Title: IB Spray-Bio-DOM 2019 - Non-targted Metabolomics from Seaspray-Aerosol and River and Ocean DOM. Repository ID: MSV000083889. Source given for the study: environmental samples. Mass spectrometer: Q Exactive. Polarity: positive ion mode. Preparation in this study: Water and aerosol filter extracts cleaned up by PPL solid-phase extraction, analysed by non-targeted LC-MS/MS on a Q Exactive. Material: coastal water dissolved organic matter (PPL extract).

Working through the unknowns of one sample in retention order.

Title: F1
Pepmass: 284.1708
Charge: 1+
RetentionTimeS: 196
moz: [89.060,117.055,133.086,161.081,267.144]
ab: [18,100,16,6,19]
ann: ["C4H9O2+","C5H9O3+","C6H13O3+",null,"C11H23O7+"]
Call: Tentatively COC(=O)COCCOCCOCCOCCO (C11H22O7, [M+NH4]+). Class: Carboxylic acids and derivatives. Estimated probability 0.69.
Structure candidates for C11H22O7 [M+NH4]+, most likely first: COC(=O)COCCOCCOCCOCCO (0.69); none of these (0.31)

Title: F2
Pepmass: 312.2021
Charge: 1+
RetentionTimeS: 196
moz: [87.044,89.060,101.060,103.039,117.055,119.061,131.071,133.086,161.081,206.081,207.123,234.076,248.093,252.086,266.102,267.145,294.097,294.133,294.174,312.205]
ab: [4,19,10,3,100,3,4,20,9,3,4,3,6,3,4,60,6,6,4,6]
ann: ["C4H7O2+","C4H9O2+","C5H9O2+",null,"C5H9O3+",null,"C6H11O3+","C6H13O3+","C7H13O4+",null,null,null,null,null,null,"C11H23O7+",null,null,null,"C13H30NO7+ (precursor)"]
Call: C13H30NO7+; most likely C13H26O7 as [M+NH4]+. No structure assigned. Estimated probability 0.89.
Structure candidates for C13H26O7 [M+NH4]+, most likely first: CCOCCOCCOCCOCCOCC(=O)OC (0.08); CCOC(=O)CCOCCOCCOCCOCCO (0.07); none of these (0.85)

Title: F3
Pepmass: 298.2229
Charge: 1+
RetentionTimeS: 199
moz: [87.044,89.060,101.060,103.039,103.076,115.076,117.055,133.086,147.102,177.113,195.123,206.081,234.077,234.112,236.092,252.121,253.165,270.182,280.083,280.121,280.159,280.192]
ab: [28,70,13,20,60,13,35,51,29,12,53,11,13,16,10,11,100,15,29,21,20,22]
ann: ["C4H7O2+","C4H9O2+","C5H9O2+","C4H7O3+","C5H11O2+","C6H11O2+","C5H9O3+","C6H13O3+","C7H15O3+",null,"C8H19O5+",null,null,null,null,null,"C11H25O6+",null,null,null,null,null]
Call: C13H32NO6+; most likely C13H28O6 as [M+NH4]+. No structure assigned. Estimated probability 0.77.

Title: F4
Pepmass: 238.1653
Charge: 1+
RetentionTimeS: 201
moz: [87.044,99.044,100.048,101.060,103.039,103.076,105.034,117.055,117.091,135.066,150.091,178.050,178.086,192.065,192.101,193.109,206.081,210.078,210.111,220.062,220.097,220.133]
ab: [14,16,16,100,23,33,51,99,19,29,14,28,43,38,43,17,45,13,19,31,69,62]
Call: Composition C10H24NO5+; not identified further. A better scan would help confirm this.

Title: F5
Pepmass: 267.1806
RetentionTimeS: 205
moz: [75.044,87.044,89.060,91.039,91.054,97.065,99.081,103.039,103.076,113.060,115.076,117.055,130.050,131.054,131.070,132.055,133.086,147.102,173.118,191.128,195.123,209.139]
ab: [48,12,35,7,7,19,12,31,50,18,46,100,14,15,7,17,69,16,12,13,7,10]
ann: ["C3H7O2+","C4H7O2+","C4H9O2+","C3H7O3+","C7H7+","C6H9O+","C6H11O+","C4H7O3+","C5H11O2+","C6H9O2+","C6H11O2+","C5H9O3+",null,null,"C6H11O3+",null,"C6H13O3+","C7H15O3+","C9H17O3+","C9H19O4+","C8H19O5+","C9H21O5+"]
Call: C12H27O6+; most likely C12H26O6 as [M+H]+. No structure assigned. Estimated probability 0.86.
Structure candidates for C12H26O6 [M+H]+, most likely first: 1-[2,3-bis(2-hydroxypropoxy)propoxy]propan-2-ol, CC(O)COCC(COCC(C)O)OCC(C)O (0.07); 3-[2,3-bis(3-hydroxypropoxy)propoxy]propan-1-ol, OCCCOCC(COCCCO)OCCCO (0.07); none of these (0.86)

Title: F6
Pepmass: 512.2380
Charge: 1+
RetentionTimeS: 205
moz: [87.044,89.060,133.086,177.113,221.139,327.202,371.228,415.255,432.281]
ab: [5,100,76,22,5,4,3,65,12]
ann: ["C4H7O2+","C4H9O2+","C6H13O3+","C8H17O4+","C10H21O5+",null,null,"C18H39O10+",null]
Call: [M+NH4]+ of C18H38O13S, probably O=S(=O)(O)OCCOCCOCCOCCOCCOCCOCCOCCOCCO. Class: Organic sulfuric acids and derivatives. Estimated probability 0.72.
Structure candidates for C18H38O13S [M+NH4]+, most likely first: O=S(=O)(O)OCCOCCOCCOCCOCCOCCOCCOCCOCCO (0.72); none of these (0.28)

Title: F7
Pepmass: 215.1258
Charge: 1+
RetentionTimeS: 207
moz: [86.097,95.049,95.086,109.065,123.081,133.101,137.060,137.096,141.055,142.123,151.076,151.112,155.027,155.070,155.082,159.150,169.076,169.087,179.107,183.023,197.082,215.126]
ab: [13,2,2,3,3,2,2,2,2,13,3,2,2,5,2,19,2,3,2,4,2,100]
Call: Low-mass fragments fit 169.087 C9H13O3+, 155.082 C7H11N2O2+, 155.070 C8H11O3+, 142.123 C8H16NO+, 141.055 C7H9O3+, 86.097 C5H12N+. Possible markers: 86.097 (leucine or isoleucine immonium). No formula scored well. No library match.

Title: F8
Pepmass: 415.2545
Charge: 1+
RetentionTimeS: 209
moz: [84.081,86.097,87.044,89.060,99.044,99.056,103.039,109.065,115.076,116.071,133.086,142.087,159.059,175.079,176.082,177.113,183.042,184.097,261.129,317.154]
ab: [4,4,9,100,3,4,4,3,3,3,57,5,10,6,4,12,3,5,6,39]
ann: [null,null,"C4H7O2+","C4H9O2+",null,null,null,null,null,null,"C6H13O3+",null,null,null,null,"C8H17O4+",null,null,null,null]
Call: Tentatively Nonaethylene glycol, OCCOCCOCCOCCOCCOCCOCCOCCOCCO (C18H38O10, [M+H]+). Estimated probability 0.57.
Structure candidates for C18H38O10 [M+H]+, most likely first: Nonaethylene glycol, OCCOCCOCCOCCOCCOCCOCCOCCOCCO (0.57); none of these (0.43)
